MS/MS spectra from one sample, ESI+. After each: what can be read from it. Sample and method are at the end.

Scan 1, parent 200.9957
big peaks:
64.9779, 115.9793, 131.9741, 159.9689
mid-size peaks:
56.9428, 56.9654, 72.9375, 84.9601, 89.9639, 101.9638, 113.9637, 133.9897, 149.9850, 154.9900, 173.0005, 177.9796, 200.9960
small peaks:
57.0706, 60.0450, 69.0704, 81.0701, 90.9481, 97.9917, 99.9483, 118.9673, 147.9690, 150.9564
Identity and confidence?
Reads as inorganic or metal-containing ion. Confidence 0.80. RT 73.1 min.

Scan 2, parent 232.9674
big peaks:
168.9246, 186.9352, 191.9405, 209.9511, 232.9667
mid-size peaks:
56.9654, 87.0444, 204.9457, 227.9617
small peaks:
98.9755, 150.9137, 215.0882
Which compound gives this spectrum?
Reads as inorganic or metal-containing ion. Confidence 0.80. RT 72.8 min.

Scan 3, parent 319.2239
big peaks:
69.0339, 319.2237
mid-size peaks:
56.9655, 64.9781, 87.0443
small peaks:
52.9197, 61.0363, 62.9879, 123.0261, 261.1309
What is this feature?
Small ions: 87.0443 C4H7O2+, 69.0339 C4H5O+. No formula scored well. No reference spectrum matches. RT 72.9 min.

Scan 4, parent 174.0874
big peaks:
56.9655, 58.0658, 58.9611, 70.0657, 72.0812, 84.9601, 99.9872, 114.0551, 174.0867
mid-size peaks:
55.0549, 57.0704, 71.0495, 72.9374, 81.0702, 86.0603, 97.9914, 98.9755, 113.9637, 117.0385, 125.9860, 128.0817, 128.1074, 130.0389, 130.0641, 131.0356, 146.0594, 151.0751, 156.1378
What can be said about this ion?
Tentative composition C6H12N3O3+. This spectrum alone may not be enough to confirm it. RT 72.9 min.

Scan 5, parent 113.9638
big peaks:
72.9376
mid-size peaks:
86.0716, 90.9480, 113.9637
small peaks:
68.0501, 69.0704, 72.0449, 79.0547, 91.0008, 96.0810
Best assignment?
Likely iron adduct ion: FeC2H4NO+. Confidence 0.97. RT 73.0 min.

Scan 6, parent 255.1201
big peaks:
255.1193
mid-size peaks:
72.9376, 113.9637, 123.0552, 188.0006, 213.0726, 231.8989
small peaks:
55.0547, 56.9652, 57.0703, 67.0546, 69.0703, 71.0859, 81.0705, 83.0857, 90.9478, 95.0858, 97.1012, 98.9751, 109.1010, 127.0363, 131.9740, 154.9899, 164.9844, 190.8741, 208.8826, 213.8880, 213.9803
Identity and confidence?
Precursor loses C3H6 to 213.0726. Small ions: 123.0552 C6H7N2O+, 109.1010 C8H13+, 97.1012 C7H13+, 95.0858 C7H11+, 83.0857 C6H11+, 69.0703 C5H9+, 67.0546 C5H7+, 57.0703 C4H9+, 55.0547 C4H7+. No formula scored well. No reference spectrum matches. RT 73.0 min.

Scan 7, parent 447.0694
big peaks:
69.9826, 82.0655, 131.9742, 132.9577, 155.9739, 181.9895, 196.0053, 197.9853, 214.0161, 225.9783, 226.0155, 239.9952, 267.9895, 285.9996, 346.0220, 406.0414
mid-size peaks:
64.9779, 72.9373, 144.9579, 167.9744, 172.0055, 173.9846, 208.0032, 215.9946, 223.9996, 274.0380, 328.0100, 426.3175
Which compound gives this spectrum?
Small ions: 82.0655 C5H8N+. No formula scored well. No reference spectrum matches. RT 72.8 min.

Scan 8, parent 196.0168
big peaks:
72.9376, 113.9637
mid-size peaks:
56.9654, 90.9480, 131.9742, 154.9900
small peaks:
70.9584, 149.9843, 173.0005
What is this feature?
Reads as inorganic or metal-containing ion. Confidence 0.80. RT 73.0 min.

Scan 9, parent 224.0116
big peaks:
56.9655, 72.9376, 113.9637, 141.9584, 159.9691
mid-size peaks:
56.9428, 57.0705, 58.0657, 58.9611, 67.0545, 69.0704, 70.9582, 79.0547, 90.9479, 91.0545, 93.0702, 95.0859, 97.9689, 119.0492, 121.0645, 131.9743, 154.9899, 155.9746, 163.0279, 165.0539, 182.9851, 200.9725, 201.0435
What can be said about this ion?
Likely iron adduct ion: FeC7H10N3O2+. Confidence 0.94. RT 72.8 min.

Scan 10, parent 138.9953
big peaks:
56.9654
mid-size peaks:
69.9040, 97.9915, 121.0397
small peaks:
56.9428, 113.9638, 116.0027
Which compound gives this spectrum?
Reads as inorganic or metal-containing ion. Confidence 0.80. RT 73.0 min.

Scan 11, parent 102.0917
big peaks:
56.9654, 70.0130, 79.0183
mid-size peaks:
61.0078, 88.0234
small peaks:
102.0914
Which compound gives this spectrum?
Tentative composition C5H12NO+. This ion alone may not settle the call. Much of the strong signal is not assigned to this ion. RT 72.8 min.

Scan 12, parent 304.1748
big peaks:
113.0597 [C6H9O2+ from *CCOC(=O)C(=C)C]
mid-size peaks:
58.0657, 69.0341 [C4H5O+ from *C(=O)C(=C)C], 91.0548 [C7H7+], 215.1269 [C11H19O4+ (loss of C3H7NO2)]
small peaks:
55.0549, 113.9639, 212.2371
Which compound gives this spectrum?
Likely C=C(C)C(=O)OCCOCCOCCOC(=O)C(=C)C (C14H22O6, [M+NH4]+). Class: Carboxylic acids and derivatives. Confidence 0.74. RT 72.8 min.
Ranked candidates for C14H22O6 [M+NH4]+: C=C(C)C(=O)OCCOCCOCCOC(=O)C(=C)C (0.74) | something else (0.26)

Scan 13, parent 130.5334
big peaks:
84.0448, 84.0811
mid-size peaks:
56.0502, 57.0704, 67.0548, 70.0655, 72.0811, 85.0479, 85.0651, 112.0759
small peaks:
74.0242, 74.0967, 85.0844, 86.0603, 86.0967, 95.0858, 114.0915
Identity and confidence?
No formula scored well. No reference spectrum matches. RT 73.0 min.

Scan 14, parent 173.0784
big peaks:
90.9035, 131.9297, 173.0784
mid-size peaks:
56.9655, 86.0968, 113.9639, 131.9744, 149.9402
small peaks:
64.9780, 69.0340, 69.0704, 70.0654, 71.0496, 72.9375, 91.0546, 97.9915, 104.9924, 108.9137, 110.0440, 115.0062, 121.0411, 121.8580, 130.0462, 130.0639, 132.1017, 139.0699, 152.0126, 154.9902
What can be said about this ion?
No formula scored well. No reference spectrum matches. RT 73.0 min.

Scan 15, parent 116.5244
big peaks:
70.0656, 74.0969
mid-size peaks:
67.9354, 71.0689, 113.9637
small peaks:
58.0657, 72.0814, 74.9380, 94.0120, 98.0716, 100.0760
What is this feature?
No formula scored well. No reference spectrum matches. RT 72.8 min.

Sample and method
Acquired on: Q Exactive Plus
Study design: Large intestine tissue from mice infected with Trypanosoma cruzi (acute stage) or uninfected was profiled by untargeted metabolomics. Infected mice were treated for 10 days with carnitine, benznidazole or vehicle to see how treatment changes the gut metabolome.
This injection: method: C8 reverse phase, positive mode ddMS2, Q Exactive Plus; run type: blank
Dataset: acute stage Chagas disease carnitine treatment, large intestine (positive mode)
